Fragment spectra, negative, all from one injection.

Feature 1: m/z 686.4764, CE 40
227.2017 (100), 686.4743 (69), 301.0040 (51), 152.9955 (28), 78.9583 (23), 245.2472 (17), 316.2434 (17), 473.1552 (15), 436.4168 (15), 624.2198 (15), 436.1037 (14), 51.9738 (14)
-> Tentative composition C37H69NO8P-. RT 8.2 min.

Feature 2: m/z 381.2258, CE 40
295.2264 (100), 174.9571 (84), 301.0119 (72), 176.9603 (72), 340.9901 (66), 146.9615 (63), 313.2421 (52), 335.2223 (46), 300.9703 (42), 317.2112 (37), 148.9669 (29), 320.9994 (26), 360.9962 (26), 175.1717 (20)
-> Tentative composition C19H34NaO6-. Another ion of the same compound would help confirm this. Much of the strong signal is not assigned to this ion. The spectrum may be mixed. RT 8.3 min.

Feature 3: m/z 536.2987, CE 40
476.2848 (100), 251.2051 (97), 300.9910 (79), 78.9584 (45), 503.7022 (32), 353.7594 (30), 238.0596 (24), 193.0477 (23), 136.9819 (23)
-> Tentative composition C25H47NO9P-. Much of the strong signal is not assigned to this ion. RT 8.4 min.

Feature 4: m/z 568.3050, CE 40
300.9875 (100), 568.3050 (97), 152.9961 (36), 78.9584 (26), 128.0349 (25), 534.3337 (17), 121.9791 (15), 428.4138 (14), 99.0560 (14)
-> No confident formula. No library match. RT 8.7 min.

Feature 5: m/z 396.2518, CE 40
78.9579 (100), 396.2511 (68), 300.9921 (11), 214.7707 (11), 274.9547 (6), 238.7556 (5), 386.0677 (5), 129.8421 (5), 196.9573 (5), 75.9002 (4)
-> Ion C18H39NO6P-, likely [M-H]- of C18H40NO6P; structure open. A better scan would help confirm this. (p = 0.88). RT 8.7 min.
Peaks: 78.9579: O3P-; 396.2511: precursor

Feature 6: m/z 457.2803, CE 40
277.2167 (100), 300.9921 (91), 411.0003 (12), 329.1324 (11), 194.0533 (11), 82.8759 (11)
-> Tentative composition C24H41O8-. RT 8.7 min.

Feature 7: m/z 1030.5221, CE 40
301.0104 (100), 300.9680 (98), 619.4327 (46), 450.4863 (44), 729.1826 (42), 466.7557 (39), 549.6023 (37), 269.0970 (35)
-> Tentative composition C48H81NNaO21-. Another ion of the same compound would help confirm this. (p = 0.62). RT 8.7 min.
Peaks: 619.4327: C38H60NaO5-

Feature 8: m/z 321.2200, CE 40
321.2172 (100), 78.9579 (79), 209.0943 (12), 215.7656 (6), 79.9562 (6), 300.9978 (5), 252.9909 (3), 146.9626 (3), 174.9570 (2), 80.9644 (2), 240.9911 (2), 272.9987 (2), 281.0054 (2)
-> Ranked ion formulas (unconfirmed): C16H34O4P-, score 0.42. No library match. RT 8.8 min.

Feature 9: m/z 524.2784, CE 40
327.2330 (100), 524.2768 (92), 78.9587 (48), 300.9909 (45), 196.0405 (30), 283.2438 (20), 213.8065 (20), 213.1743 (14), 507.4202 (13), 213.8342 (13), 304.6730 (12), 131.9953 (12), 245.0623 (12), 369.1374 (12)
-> The ion is C27H43NO7P-. A better scan would help confirm this. RT 8.9 min.

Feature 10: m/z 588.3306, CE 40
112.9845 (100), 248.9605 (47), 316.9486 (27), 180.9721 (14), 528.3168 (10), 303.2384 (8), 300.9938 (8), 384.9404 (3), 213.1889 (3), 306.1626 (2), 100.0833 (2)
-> Tentative composition C29H51NO9P-. This spectrum alone may not be enough to confirm it. Much of the strong signal is not assigned to this ion. The spectrum may be mixed. RT 8.9 min.

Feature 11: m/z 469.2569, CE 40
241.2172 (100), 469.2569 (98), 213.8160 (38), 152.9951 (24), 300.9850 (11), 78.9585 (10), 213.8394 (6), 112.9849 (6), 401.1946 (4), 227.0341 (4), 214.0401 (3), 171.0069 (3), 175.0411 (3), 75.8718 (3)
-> The ion is C21H42O9P-. A better scan would help confirm this. RT 9.2 min.

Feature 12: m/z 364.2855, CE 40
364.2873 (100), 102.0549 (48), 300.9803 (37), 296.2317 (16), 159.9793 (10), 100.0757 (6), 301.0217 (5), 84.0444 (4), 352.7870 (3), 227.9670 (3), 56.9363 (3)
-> No confident formula. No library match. RT 9.2 min.

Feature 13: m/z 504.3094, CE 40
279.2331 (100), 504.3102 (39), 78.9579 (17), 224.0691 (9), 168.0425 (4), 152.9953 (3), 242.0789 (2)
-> The ion is C25H47NO7P-. Another ion of the same compound would help confirm this. RT 9.2 min.

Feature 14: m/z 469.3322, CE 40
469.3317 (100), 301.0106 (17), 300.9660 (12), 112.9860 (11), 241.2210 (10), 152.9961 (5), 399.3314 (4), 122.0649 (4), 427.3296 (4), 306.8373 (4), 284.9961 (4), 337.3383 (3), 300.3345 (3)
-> Tentative composition C30H45O4-. RT 9.3 min.

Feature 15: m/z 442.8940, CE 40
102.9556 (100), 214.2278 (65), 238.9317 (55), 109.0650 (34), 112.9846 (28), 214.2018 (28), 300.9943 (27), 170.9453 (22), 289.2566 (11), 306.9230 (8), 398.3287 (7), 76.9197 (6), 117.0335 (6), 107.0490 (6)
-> Reads as inorganic or metal-containing ion. A better scan would help confirm this. (p = 0.78) The spectrum may be mixed. RT 9.4 min.

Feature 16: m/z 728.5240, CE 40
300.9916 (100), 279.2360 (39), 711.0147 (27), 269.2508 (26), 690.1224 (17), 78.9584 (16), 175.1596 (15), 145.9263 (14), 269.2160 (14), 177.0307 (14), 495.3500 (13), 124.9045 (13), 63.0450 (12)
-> Tentative composition C40H75NO8P-. RT 9.6 min.

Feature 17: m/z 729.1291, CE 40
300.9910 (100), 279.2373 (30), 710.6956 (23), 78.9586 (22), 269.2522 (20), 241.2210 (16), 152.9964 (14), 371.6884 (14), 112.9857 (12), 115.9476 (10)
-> Ranked ion formulas (unconfirmed): C20H35N4O21P2-, score 0.40. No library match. RT 9.7 min.

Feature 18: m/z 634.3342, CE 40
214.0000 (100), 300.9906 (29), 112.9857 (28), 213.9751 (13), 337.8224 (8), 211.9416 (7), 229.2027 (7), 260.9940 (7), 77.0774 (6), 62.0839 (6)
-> Tentative composition C28H54NNaO11P-. Another ion of the same compound would help confirm this. (p = 0.51). RT 9.8 min.
Peaks: 112.9857: C2H2NaO4-; 213.9751: C3H5NO8P-

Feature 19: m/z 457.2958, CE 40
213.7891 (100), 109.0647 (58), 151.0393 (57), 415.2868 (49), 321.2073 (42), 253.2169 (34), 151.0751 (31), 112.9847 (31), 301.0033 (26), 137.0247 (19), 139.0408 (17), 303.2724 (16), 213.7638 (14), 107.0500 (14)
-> No confident formula. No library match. RT 9.8 min.

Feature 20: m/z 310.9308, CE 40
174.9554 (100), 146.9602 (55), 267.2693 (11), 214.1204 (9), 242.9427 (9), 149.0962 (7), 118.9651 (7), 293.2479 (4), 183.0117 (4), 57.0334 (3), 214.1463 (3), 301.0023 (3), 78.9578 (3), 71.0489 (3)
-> Reads as inorganic or metal-containing ion. (p = 0.80) The spectrum may be mixed. RT 9.9 min.

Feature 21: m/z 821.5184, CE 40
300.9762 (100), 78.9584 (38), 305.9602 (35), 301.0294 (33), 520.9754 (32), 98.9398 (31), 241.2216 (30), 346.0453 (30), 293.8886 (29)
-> Tentative composition C42H78O13P-. RT 9.9 min.

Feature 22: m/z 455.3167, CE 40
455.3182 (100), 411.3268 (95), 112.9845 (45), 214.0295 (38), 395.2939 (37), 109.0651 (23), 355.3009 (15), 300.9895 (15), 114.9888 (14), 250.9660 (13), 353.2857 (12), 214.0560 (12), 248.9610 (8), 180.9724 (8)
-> Precursor loses C2H4O2 to 395.2939. No confident formula. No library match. RT 9.9 min.

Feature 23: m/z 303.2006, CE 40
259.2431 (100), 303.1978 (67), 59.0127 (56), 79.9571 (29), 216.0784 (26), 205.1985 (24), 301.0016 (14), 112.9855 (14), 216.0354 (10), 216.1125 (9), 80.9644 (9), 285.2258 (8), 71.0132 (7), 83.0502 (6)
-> No confident formula. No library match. The spectrum may be mixed. RT 10.0 min.

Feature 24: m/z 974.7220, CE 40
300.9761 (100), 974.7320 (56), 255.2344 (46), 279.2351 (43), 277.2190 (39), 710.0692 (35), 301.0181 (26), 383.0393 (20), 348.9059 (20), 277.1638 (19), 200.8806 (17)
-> Tentative composition C57H101NO9P-. RT 10.3 min.

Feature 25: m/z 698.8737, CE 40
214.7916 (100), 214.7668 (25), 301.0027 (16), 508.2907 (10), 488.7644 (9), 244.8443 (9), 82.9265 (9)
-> Reads as inorganic or metal-containing ion. (p = 0.65). RT 10.3 min.

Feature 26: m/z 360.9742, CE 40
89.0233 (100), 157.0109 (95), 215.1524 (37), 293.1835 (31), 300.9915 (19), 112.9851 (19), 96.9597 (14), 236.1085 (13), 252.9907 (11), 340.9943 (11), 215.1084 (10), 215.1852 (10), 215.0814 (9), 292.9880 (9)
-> No confident formula. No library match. RT 10.3 min.

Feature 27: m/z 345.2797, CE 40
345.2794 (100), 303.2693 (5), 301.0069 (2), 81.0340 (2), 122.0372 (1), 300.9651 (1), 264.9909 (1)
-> The ion is C23H37O2-. RT 10.4 min.

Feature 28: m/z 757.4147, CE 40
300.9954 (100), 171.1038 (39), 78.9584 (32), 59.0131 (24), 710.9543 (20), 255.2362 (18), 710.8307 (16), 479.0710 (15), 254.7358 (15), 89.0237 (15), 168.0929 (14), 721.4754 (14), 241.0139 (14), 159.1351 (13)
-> No confident formula. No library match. RT 10.5 min.

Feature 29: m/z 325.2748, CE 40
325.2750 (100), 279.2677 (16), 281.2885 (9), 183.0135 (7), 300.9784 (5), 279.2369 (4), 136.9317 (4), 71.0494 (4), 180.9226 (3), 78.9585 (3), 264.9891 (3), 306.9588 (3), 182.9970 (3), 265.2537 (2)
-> Precursor loses CH2O2 to 279.2677. No confident formula. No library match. RT 10.5 min.

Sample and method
Organism: Triticum aestivum
Mass spectrometer: Thermo Q Exactive HF-X Orbitrap
Study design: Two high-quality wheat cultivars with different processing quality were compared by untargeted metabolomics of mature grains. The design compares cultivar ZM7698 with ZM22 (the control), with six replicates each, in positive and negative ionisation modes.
Run details: method: negative polarity, C18; material: grain; extract: 80% methanol; strain: Zhoumai 22; chromatography: Reversed phase; Thermo Hypersil GOLD C18 (100 x 2.1mm, 1.9um)
Study: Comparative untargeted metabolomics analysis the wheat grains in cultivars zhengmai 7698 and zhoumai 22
